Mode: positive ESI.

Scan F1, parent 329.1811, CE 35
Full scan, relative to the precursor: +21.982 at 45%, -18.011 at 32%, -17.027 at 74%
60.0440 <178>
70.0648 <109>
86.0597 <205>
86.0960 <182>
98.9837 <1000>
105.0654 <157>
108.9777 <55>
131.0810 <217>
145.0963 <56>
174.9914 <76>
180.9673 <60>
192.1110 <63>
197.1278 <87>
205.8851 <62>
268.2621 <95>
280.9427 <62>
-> Likely formula C14H24N4O5 ([M+H]+, ion C14H25N4O5+). A better scan would help confirm this. Confidence 0.79. Retention 5.1 min.
Fragment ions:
  60.0440 = C2H6NO+
  70.0648 = C4H8N+
  86.0597 = C4H8NO+
  86.0960 = C5H12N+
  105.0654 = C3H9N2O2+
  131.0810 = C5H11N2O2+
  145.0963 = C6H13N2O2+
  197.1278 = C10H17N2O2+

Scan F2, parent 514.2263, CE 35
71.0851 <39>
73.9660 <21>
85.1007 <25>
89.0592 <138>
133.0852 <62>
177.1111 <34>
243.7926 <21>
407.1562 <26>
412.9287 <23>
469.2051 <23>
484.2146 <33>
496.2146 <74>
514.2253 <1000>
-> Best ion formula, uncertain: C23H33N5NaO7+. Confidence 0.61. The spectrum may be mixed. Retention 5.1 min.
Fragment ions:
  71.0851 = C5H11+
  85.1007 = C6H13+
  89.0592 = C4H9O2+
  133.0852 = C6H13O3+
  407.1562 = C21H24N2NaO5+
  469.2051 = C22H30N4NaO6+ (CH3NO lost)
  484.2146 = C22H31N5NaO6+ (CH2O lost)
  496.2146 = C23H31N5NaO6+ (H2O lost)
  514.2253 = C23H33N5NaO7+ precursor

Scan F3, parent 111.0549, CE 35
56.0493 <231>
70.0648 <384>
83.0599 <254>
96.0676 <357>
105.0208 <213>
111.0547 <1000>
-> Likely formula C5H6N2O ([M+H]+, ion C5H7N2O+). The spectrum may be mixed. Retention 5.0 min.

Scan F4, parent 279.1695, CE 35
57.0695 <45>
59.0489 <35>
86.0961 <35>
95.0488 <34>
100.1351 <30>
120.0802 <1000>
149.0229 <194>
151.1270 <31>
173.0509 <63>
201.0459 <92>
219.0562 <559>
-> Best ion formula, uncertain: C15H23N2O3+. Confidence 0.66. The spectrum may be mixed. Retention 5.0 min.
Fragment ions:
  57.0695 = C4H9+
  120.0802 = C8H10N+
  149.0229 = C8H5O3+

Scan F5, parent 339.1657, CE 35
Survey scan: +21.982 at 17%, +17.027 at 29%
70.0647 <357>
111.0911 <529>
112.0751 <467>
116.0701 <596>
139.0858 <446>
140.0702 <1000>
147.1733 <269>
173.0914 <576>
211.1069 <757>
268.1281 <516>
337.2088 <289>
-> Best ion formula, uncertain: C15H23N4O5+. A better scan would help confirm this. Confidence 0.72. Retention 5.0 min.
Fragment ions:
  70.0647 = C4H8N+
  111.0911 = C6H11N2+
  112.0751 = C6H10NO+
  116.0701 = C5H10NO2+
  139.0858 = C7H11N2O+
  140.0702 = C7H10NO2+
  173.0914 = C7H13N2O3+
  211.1069 = C10H15N2O3+
  268.1281 = C12H18N3O4+ (C3H5NO lost)

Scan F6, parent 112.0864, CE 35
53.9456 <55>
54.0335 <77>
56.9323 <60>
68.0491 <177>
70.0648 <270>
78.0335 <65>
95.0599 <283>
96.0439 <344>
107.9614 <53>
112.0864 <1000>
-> Composition C5H10N3+; not identified further. May be an in-source fragment. Confidence 1.00. Retention 5.0 min.
Fragment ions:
  54.0335 = C3H4N+ (C2H6N2 lost)
  68.0491 = C4H6N+ (CH4N2 lost)
  70.0648 = C4H8N+ (CH2N2 lost)
  95.0599 = C5H7N2+ (NH3 lost)
  112.0864 = C5H10N3+ precursor

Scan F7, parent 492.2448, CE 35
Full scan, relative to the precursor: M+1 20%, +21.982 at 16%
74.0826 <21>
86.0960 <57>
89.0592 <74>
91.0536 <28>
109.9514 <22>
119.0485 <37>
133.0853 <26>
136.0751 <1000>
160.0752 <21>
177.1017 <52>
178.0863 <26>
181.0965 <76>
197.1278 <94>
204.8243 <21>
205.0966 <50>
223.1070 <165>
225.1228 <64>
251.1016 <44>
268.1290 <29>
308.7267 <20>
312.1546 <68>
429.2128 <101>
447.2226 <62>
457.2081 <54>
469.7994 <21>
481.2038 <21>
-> Likely formula C23H33N5O7 ([M+H]+, ion C23H34N5O7+). Confidence 0.89. Retention 5.0 min.
Fragment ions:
  86.0960 = C5H12N+
  89.0592 = C4H9O2+
  136.0751 = C8H10NO+
  177.1017 = C10H13N2O+
  181.0965 = C9H13N2O2+
  197.1278 = C10H17N2O2+
  205.0966 = C11H13N2O2+
  223.1070 = C11H15N2O3+
  225.1228 = C11H17N2O3+
  251.1016 = C12H15N2O4+
  312.1546 = C14H22N3O5+
  429.2128 = C22H29N4O5+ (CH5NO2 lost)
  447.2226 = C22H31N4O6+ (CH3NO lost)
Chance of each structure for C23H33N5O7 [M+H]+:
  CC(C)CC(NC(=O)C1CCC(=O)N1)C(=O)NC(CO)C(=O)NC(Cc1ccc(O)cc1)C(N)=O (in silico) 0.14
  other 0.86

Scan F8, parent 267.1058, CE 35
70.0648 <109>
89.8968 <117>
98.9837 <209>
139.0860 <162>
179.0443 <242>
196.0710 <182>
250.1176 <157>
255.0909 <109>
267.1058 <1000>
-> Best ion formula, uncertain: C9H16N4NaO4+. This ion alone may not settle the call. Confidence 0.78. The spectrum may be mixed. Retention 5.0 min.
Fragment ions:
  70.0648 = C4H8N+
  139.0860 = C7H11N2O+
  179.0443 = C8H7N2O3+ (CH9N2NaO lost)
  196.0710 = C8H10N3O3+ (CH6NNaO lost)
  267.1058 = C9H16N4NaO4+ precursor

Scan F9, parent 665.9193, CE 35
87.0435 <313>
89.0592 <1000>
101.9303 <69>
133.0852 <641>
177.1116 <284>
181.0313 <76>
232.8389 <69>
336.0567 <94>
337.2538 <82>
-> Tentative formulas, best first: C14H19BrCl2N3O18+ 0.13. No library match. The spectrum may be mixed. Retention 5.0 min.

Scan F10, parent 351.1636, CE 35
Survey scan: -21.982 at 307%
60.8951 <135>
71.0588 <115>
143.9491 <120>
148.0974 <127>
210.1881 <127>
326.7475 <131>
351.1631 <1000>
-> Best ion formula, uncertain: C14H24N4NaO5+. This ion alone may not settle the call. Retention 5.1 min.

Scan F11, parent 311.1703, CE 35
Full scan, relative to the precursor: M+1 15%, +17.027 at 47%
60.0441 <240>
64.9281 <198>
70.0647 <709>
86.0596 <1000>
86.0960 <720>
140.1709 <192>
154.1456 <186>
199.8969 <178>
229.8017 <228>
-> Best ion formula, uncertain: C14H23N4O4+. Confidence 0.83. Retention 5.0 min.
Fragment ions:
  60.0441 = C2H6NO+
  70.0647 = C4H8N+
  86.0596 = C4H8NO+
  86.0960 = C5H12N+

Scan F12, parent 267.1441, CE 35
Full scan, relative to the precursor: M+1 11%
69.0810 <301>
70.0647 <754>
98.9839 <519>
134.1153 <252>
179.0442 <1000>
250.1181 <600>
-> Best ion formula, uncertain: C12H19N4O3+. A better scan would help confirm this. Confidence 0.72. Retention 5.1 min.
Fragment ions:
  70.0647 = C4H8N+
  179.0442 = C8H7N2O3+ (C4H12N2 lost)
  250.1181 = C12H16N3O3+ (NH3 lost)

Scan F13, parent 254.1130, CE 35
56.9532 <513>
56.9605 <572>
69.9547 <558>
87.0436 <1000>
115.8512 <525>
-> Best ion formula, uncertain: C11H16N3O4+. The spectrum may be mixed. Retention 5.1 min.

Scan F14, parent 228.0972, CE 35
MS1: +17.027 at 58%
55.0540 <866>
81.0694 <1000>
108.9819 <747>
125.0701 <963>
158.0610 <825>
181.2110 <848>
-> Composition C9H14N3O4+; not identified further. A better scan would help confirm this. Confidence 0.94. Retention 5.0 min.
Fragment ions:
  55.0540 = C4H7+
  81.0694 = C6H9+
  125.0701 = C6H9N2O+

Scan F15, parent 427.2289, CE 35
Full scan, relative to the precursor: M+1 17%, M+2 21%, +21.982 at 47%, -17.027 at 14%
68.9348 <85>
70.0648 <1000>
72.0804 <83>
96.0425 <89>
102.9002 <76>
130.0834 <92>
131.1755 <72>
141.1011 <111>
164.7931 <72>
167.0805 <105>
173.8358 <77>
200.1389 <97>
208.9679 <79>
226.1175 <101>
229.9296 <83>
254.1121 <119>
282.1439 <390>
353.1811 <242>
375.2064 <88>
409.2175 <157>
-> Likely formula C18H30N6O6 ([M+H]+, ion C18H31N6O6+). Confidence 0.72. Retention 5.0 min.
Fragment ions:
  70.0648 = C4H8N+
  72.0804 = C4H10N+
  141.1011 = C7H13N2O+
  167.0805 = C8H11N2O2+
  200.1389 = C9H18N3O2+
  226.1175 = C10H16N3O3+
  254.1121 = C11H16N3O4+
  282.1439 = C13H20N3O4+
  353.1811 = C16H25N4O5+ (C2H6N2O lost)
  409.2175 = C18H29N6O5+ (H2O lost)
Chance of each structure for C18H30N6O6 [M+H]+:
  CC(NC(=O)C1CCCN1C(=O)C1CCCN1C(=O)C(N)CO)C(=O)NCC(N)=O (in silico) 0.13
  other 0.87

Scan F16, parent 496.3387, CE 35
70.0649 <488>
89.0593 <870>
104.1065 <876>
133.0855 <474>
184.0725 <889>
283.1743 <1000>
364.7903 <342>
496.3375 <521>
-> Composition C24H51NO7P+; not identified further. Confidence 0.99. The spectrum may be mixed. Retention 5.0 min.
Fragment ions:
  70.0649 = C4H8N+
  104.1065 = C5H14NO+
  184.0725 = C5H15NO4P+
  496.3375 = C24H51NO7P+ precursor

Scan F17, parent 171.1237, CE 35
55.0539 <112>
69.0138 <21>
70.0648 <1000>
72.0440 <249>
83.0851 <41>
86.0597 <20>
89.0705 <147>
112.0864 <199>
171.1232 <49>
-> Likely formula C7H14N4O ([M+H]+, ion C7H15N4O+). Confidence 0.76. The spectrum may be mixed. Retention 5.0 min.
Fragment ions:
  55.0539 = C4H7+
  70.0648 = C4H8N+
  72.0440 = C3H6NO+ (C4H9N3 lost)
  89.0705 = C3H9N2O+ (C4H6N2 lost)
  112.0864 = C5H10N3+ (C2H5NO lost)
  171.1232 = C7H15N4O+ precursor
Chance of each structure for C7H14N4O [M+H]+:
  CC(=O)NC1CCCN1C(=N)N (in silico) 0.14
  CC(=O)NCCC1CN=C(N)N1 0.06
  CNC(=O)C1CCCN1C(=N)N (in silico) 0.03
  N=C(N)N1CCCC1CC(N)=O (in silico) 0.03
  other 0.74

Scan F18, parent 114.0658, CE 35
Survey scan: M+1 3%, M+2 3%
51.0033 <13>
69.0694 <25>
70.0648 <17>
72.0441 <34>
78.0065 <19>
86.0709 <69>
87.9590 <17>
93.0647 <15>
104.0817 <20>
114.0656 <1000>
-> Composition C4H8N3O+; not identified further. Retention 5.1 min.

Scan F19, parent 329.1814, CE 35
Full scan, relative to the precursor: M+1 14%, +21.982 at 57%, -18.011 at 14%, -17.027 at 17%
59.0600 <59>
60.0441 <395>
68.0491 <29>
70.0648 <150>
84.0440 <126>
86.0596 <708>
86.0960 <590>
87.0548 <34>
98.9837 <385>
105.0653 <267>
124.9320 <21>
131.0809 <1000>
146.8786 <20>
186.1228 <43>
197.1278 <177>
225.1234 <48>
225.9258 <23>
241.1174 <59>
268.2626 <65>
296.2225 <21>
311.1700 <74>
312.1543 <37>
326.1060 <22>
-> Likely formula C14H24N4O5 ([M+H]+, ion C14H25N4O5+). Confidence 0.86. Retention 5.0 min.
Fragment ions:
  59.0600 = C2H7N2+
  60.0441 = C2H6NO+
  70.0648 = C4H8N+
  84.0440 = C4H6NO+
  86.0596 = C4H8NO+
  86.0960 = C5H12N+
  105.0653 = C3H9N2O2+
  131.0809 = C5H11N2O2+
  186.1228 = C8H16N3O2+
  197.1278 = C10H17N2O2+
  241.1174 = C11H17N2O4+ (C3H8N2O lost)
  311.1700 = C14H23N4O4+ (H2O lost)

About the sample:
Organism: Homo sapiens
Acquired on: Obitrap ID-X Tribrid
This injection: time: 2-10 days (fresh, pre-placement); method: HILIC, positive ESI, metabolomics; clinical group: deceased body donor; material: tibial bone; decomposition stage: Fresh
Study: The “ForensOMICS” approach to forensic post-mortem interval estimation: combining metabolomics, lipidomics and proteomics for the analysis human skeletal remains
